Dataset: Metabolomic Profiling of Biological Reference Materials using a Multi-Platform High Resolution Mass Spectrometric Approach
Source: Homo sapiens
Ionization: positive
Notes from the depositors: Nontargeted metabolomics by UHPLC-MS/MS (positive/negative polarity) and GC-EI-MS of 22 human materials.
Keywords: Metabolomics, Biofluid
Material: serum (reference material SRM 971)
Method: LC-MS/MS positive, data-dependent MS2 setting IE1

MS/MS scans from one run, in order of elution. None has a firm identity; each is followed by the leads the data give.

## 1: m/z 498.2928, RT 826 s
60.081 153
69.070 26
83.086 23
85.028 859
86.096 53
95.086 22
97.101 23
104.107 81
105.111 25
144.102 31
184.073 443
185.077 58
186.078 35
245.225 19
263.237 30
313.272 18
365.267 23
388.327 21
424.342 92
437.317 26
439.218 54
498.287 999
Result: Fragments with one fitting formula: 104.107 C5H14NO+, 85.028 C4H5O2+, 60.081 C3H10N+. Possible markers: 85.028 (the acylcarnitine marker).

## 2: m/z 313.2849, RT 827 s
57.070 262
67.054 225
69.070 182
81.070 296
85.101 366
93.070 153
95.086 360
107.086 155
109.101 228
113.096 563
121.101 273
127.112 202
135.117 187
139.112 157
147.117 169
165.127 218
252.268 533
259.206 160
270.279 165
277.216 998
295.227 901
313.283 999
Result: Precursor loses HNCO to 270.279. Fragments with one fitting formula: 113.096 C7H13O+, 95.086 C7H11+, 85.101 C6H13+.

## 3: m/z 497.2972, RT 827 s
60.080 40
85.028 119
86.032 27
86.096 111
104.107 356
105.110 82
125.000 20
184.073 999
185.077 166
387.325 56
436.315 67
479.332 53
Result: Best ion formula, uncertain: C22H46N2O8P+. Likely class: Glycerophospholipids. (p = 0.53)

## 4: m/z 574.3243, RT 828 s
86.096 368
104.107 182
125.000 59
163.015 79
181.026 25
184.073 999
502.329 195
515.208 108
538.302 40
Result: Best ion formula, uncertain: C26H54ClNO8P+. A better scan would help confirm this. (p = 0.68)

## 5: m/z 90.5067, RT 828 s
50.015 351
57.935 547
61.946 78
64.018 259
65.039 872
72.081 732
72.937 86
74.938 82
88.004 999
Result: No confident match or formula.

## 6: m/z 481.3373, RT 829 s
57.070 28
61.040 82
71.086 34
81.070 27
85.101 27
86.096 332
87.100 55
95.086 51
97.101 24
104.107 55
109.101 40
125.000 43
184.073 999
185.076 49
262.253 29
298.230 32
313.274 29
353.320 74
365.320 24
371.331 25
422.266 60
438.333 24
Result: Fragments with one fitting formula: 104.107 C5H14NO+, 95.086 C7H11+, 86.096 C5H12N+.

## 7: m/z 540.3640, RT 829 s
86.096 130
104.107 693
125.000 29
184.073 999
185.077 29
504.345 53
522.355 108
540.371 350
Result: Peaks explained: 522.355 C26H53NO7P+, 184.073 C5H15NO4P+, 104.107 C5H14NO+, 86.096 C5H12N+. Likely formula C26H54NO8P ([M+H]+, ion C26H55NO8P+). (p = 0.93)

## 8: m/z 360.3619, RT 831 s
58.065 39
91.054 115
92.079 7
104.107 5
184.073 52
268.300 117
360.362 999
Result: Fragments with one fitting formula: 91.054 C7H7+, 58.065 C3H8N+. Possible markers: 91.054 (benzyl or tropylium).

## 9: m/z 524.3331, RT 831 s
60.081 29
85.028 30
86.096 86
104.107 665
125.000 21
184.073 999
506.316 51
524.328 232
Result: Likely formula C25H50NO8P ([M+H]+, ion C25H51NO8P+). (p = 0.98)

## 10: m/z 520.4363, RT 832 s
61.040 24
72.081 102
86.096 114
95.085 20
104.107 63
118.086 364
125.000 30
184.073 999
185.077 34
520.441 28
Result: Fragments with one fitting formula: 118.086 C5H12NO2+, 86.096 C5H12N+, 72.081 C4H10N+.

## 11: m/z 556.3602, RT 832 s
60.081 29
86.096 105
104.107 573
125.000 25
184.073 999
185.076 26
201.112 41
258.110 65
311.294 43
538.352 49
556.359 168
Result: A weak lead: LPC 18:0;O2, C26H54NO9P, [M+H]+. (p = 0.79)

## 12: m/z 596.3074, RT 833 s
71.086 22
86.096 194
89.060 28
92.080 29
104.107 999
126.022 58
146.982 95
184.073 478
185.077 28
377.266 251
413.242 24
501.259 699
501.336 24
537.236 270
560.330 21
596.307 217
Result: Best ion formula, uncertain: C26H53ClNNaO8P+. This ion alone may not settle the call. (p = 0.87)

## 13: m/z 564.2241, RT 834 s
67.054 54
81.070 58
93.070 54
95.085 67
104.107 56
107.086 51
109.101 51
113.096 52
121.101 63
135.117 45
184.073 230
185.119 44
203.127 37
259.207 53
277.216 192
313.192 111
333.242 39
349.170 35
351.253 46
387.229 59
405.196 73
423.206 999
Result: Precursor loses C2H8NO4P to 423.206. Fragments with one fitting formula: 121.101 C9H13+, 95.085 C7H11+, 81.070 C6H9+.

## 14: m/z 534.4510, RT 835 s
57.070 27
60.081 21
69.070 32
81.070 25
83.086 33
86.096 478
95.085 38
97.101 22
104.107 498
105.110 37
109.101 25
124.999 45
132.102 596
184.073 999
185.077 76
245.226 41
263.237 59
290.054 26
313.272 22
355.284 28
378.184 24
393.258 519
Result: Fragments with one fitting formula: 132.102 C6H14NO2+, 104.107 C5H14NO+, 86.096 C5H12N+. Possible markers: 104.107 (choline).

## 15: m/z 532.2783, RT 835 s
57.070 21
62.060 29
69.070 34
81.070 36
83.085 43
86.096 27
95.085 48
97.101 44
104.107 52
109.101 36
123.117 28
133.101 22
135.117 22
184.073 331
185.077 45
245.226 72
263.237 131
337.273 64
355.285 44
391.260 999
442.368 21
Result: Precursor loses C2H8NO4P to 391.260. Fragments with one fitting formula: 104.107 C5H14NO+.
